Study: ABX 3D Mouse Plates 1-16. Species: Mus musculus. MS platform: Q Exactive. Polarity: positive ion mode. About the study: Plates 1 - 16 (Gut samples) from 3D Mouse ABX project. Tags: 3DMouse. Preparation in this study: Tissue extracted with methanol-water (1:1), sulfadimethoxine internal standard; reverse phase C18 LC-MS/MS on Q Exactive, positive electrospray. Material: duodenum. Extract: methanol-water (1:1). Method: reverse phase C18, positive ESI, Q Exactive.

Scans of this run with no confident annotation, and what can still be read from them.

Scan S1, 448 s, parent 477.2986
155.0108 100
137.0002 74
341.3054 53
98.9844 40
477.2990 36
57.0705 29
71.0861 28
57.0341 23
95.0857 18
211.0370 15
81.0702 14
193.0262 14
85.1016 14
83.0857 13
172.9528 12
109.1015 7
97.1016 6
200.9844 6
Tentative composition C24H46O7P+. Another ion of the same compound would help confirm this. Estimated probability 0.71.

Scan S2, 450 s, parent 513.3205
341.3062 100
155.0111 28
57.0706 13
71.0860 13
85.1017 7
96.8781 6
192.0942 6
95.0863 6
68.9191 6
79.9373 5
Tentatively the lipid LPG 18:0 (C24H49O9P, [M+H]+). Estimated probability 0.69.

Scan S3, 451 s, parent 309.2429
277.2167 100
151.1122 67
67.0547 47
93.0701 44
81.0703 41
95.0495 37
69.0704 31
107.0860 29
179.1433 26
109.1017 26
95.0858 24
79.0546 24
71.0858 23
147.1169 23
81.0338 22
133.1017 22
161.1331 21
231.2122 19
Precursor loses CH4O to 277.2167. Tentatively the lipid FA 18:3;O methyl ester (C19H32O3, [M+H]+). Estimated probability 0.62.

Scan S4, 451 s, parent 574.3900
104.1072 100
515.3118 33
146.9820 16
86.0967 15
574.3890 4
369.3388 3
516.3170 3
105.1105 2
Small ions: 104.1072 C5H14NO+, 86.0967 C5H12N+. Commonly read as 104.1072 (choline), 86.0967 (leucine or isoleucine immonium), though other structures fit. No confident formula. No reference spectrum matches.

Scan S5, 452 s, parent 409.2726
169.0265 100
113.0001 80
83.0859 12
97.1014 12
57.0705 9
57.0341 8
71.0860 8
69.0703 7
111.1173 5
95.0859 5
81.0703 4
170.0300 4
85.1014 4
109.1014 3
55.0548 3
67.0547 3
C20H42O6P+; most likely C20H41O6P as [M+H]+. No structure assigned. Estimated probability 0.90.
Structure candidates for C20H41O6P [M+H]+, most likely first: CCCCCCCCCCCCCCCC1OCC(COP(=O)(O)OC)O1 (in silico) (19%); none of these (81%)

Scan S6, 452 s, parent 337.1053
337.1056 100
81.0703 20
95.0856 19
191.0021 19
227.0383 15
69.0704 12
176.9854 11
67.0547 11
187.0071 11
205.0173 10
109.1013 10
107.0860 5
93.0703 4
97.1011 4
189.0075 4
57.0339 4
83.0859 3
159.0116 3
Tentative composition C18H18NaO5+. This scan alone may not settle the call. Estimated probability 0.76.

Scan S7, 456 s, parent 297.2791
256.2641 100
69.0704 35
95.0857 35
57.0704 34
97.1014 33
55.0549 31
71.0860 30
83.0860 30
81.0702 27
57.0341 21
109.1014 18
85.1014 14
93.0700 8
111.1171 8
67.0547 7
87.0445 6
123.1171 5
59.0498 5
Ion formula C19H37O2+; adduct and structure open. Estimated probability 1.00.

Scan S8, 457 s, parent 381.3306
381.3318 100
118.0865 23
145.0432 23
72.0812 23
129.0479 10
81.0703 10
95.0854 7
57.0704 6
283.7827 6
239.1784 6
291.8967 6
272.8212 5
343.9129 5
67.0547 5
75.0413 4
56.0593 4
Small ions: 118.0865 C5H12NO2+, 81.0703 C6H9+, 72.0812 C4H10N+. No confident formula. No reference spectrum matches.
